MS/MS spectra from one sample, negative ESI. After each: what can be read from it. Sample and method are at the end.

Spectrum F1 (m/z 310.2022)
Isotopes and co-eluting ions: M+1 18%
52.5430 28
58.2663 29
98.0248 100 C4H4NO2-
What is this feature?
Composition C17H28NO4-; not identified further. This scan alone may not settle the call. Eluted at 1262 s. CE 30.

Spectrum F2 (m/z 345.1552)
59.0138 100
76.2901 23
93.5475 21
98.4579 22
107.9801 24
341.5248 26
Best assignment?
Composition C16H25O8-; not identified further. This scan alone may not settle the call. Some main peaks are unassigned, so the spectrum may be mixed. The spectrum may be mixed. Eluted at 1263 s. CE 30.

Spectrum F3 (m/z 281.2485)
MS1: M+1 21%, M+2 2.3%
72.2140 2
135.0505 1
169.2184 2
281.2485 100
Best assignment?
Best ion formula, uncertain: C18H33O2-. This scan alone may not settle the call. Eluted at 1263 s. CE 30.

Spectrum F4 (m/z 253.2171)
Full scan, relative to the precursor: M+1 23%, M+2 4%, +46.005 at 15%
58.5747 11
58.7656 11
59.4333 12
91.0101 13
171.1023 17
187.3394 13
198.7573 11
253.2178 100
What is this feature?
Composition C16H29O2-; not identified further. This scan alone may not settle the call. Eluted at 1264 s. CE 30.

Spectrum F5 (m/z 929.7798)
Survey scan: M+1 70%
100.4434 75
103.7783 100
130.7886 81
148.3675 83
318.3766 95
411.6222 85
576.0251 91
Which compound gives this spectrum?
Composition C58H105O8-; not identified further. This scan alone may not settle the call. Some main peaks are unassigned, so the spectrum may be mixed. Eluted at 1265 s. CE 30.

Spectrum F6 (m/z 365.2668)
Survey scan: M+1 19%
52.1334 14
57.9102 15
85.8957 17
98.6297 17
163.4738 16
245.3138 15
283.2642 100 C18H35O2- loss of C2H3NaO2
Best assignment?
Best ion formula, uncertain: C20H38NaO4-. Another ion of the same compound would help confirm this. Eluted at 1266 s. CE 30.

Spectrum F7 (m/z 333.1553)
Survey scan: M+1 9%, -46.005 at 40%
59.0141 100 C2H3O2-
169.6806 49
Which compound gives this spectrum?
Best ion formula, uncertain: C15H25O8-. This scan alone may not settle the call. Eluted at 1266 s. CE 30.

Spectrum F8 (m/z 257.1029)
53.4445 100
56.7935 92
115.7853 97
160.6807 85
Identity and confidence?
Composition C12H17O6-; not identified further. This scan alone may not settle the call. The spectrum may be mixed. Eluted at 1266 s. CE 30.

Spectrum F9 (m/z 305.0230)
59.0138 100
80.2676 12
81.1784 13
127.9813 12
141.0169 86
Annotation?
Likely salt cluster ion: C8H12O8Na3-. This scan alone may not settle the call. The spectrum may be mixed. Eluted at 1266 s. CE 30.

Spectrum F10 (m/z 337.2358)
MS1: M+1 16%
73.0912 19
179.9615 19
212.2112 19
255.2330 100 C16H31O2- loss of C2H3NaO2
337.2347 22 C18H34NaO4- precursor
What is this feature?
C18H34NaO4-; most likely C17H34O2 as [M-H+HCOONa]-. No structure assigned. Another ion of the same compound would help confirm this. Eluted at 1266 s. CE 30.

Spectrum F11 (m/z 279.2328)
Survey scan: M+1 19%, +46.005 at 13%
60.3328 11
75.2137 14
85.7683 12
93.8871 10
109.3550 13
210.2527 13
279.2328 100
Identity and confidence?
Composition C18H31O2-; not identified further. This scan alone may not settle the call. Eluted at 1267 s. CE 30.

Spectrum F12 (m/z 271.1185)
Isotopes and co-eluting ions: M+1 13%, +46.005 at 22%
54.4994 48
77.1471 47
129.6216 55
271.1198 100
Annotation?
Composition C13H19O6-; not identified further. This scan alone may not settle the call. Eluted at 1267 s. CE 30.

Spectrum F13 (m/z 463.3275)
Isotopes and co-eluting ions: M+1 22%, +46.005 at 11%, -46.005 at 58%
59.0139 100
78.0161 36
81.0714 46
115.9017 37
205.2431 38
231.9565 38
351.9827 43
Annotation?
Composition C24H47O8-; not identified further. Another ion of the same compound would help confirm this. Some main peaks are unassigned, so the spectrum may be mixed. Eluted at 1267 s. CE 30.

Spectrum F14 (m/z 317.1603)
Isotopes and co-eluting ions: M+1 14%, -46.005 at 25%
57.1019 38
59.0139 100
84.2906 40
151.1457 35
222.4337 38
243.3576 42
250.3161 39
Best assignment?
Best ion formula, uncertain: C15H25O7-. Some main peaks are unassigned, so the spectrum may be mixed. Eluted at 1268 s. CE 30.

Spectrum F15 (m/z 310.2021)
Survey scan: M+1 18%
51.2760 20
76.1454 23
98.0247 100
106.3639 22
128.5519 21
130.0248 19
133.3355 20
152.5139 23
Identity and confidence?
Composition C17H28NO4-; not identified further. This scan alone may not settle the call. Some main peaks are unassigned, so the spectrum may be mixed. Eluted at 1268 s. CE 30.

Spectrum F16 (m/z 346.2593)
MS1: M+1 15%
59.0138 100 C2H3O2-
61.6048 15
74.0889 17
160.2823 16
Best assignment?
Composition C18H36NO5-; not identified further. Eluted at 1268 s. CE 30.

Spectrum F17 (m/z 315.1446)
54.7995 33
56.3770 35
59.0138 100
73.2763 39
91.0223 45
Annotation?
Composition C15H23O7-; not identified further. Another ion of the same compound would help confirm this. Some main peaks are unassigned, so the spectrum may be mixed. The spectrum may be mixed. Eluted at 1269 s. CE 30.

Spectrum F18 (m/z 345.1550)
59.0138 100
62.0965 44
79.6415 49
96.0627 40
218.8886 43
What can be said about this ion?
Best ion formula, uncertain: C16H25O8-. Some main peaks are unassigned, so the spectrum may be mixed. The spectrum may be mixed. Eluted at 1269 s. CE 30.

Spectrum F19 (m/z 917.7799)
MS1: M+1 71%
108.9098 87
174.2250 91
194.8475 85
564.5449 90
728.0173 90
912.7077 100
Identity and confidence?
Best ion formula, uncertain: C57H105O8-. This scan alone may not settle the call. Some main peaks are unassigned, so the spectrum may be mixed. Eluted at 1269 s. CE 30.

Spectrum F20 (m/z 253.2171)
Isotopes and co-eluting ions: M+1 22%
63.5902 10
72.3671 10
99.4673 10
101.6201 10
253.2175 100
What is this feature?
Best ion formula, uncertain: C16H29O2-. This scan alone may not settle the call. Eluted at 1270 s. CE 30.

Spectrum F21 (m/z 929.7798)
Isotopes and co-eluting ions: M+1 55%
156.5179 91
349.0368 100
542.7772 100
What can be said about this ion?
Best ion formula, uncertain: C58H105O8-. This scan alone may not settle the call. Some main peaks are unassigned, so the spectrum may be mixed. Eluted at 1271 s. CE 30.

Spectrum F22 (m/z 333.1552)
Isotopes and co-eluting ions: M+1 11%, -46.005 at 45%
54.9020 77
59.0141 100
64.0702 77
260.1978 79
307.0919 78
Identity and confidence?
Composition C15H25O8-; not identified further. This scan alone may not settle the call. Some main peaks are unassigned, so the spectrum may be mixed. Eluted at 1271 s. CE 30.

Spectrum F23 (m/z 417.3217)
59.0138 100 C2H3O2-
86.5132 20
206.6028 19
371.7588 21
What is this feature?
Composition C23H45O6-; not identified further. This scan alone may not settle the call. The spectrum may be mixed. Eluted at 1271 s. CE 30.

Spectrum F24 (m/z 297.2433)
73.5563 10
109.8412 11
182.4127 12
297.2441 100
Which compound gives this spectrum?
Composition C18H33O3-; not identified further. This scan alone may not settle the call. The spectrum may be mixed. Eluted at 1272 s. CE 30.

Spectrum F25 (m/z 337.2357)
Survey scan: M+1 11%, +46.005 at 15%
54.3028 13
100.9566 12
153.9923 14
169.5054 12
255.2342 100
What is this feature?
Best ion formula, uncertain: C18H34NaO4-. Another ion of the same compound would help confirm this. Eluted at 1272 s. CE 30.

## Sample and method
Acquired on: Thermo Orbitrap ID-X Tribrid
Method: negative mode lipidomics, C18
Run type: pooled QC
This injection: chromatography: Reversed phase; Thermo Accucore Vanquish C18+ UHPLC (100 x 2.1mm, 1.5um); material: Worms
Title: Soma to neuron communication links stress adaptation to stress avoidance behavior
